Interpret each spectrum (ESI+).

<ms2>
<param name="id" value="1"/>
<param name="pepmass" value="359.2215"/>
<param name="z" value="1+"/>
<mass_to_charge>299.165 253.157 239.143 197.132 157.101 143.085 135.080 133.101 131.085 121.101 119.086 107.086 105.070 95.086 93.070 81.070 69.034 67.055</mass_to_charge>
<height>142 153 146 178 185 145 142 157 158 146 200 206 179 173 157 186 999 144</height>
<label>"C19H23O3+ loss of C3H8O" "" "C17H19O+ loss of C5H12O3" "C15H17+ loss of C7H14O4" "C12H13+" "C11H11+" "C9H11O+" "C10H13+" "C10H11+" "C9H13+" "C9H11+" "C8H11+" "C8H9+" "C7H11+" "C7H9+" "C6H9+" "C4H5O+" "C5H7+"</label>
</ms2>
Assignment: Likely formula C22H30O4 ([M+H]+, ion C22H31O4+). Eluted at 542 s.
Structure candidates for C22H30O4 [M+H]+, most likely first: CC(=O)OC1CC2C(C=C(C)C(=O)C3CC(C)C(=O)C3C=C1C)C2(C)C: 6%; Indoxamycin E, CC(=CCO)C1OC2C(C)=CC(C)(C=CC(=O)O)C3C(C)=CC1(C)C23C: 4%; Indoxamycin F, C=C1C(O)C(C)(C=CC(=O)O)C2C(C)=CC3(C)C(C(C)=CC)OC1C23C: 3%; Indoxamycin C, CC=C(C)C1OC2C(CO)=CC(C)(C=CC(=O)O)C3C(C)=CC1(C)C23C: 3%; not listed: 84%

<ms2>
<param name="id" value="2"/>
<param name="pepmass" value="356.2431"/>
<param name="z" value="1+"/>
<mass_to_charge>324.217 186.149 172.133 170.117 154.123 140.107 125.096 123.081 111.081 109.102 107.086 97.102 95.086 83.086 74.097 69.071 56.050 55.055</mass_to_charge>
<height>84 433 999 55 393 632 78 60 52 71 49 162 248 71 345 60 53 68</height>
<label>"" "C10H20NO2+ loss of C9H14O3" "C9H18NO2+ loss of C10H16O3" "C9H16NO2+ loss of C10H18O3" "C9H16NO+" "C8H14NO+" "C8H13O+" "C8H11O+" "C7H11O+" "C8H13+" "C8H11+" "C7H13+" "C7H11+" "C6H11+" "C4H12N+" "C5H9+" "C3H6N+" "C4H7+"</label>
</ms2>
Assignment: Likely formula C19H33NO5 ([M+H]+, ion C19H34NO5+). Eluted at 542 s.

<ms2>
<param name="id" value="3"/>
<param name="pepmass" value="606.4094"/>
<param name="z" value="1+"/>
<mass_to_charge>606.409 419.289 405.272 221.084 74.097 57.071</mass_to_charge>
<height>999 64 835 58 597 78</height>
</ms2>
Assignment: Fragments with one fitting formula: 74.097 C4H12N+, 57.071 C4H9+. No confident formula. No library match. Eluted at 543 s.

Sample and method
Source given for the study: environmental samples
Instrument: Q Exactive HF
Preparation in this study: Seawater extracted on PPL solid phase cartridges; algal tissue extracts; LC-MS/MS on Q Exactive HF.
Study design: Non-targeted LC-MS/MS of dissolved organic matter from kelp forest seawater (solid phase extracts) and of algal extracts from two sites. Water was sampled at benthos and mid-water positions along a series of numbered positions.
Setting: kelp forest site 1
Water position: Benthos
Extract: PPL solid phase extraction
Material: seawater dissolved organic matter
Project: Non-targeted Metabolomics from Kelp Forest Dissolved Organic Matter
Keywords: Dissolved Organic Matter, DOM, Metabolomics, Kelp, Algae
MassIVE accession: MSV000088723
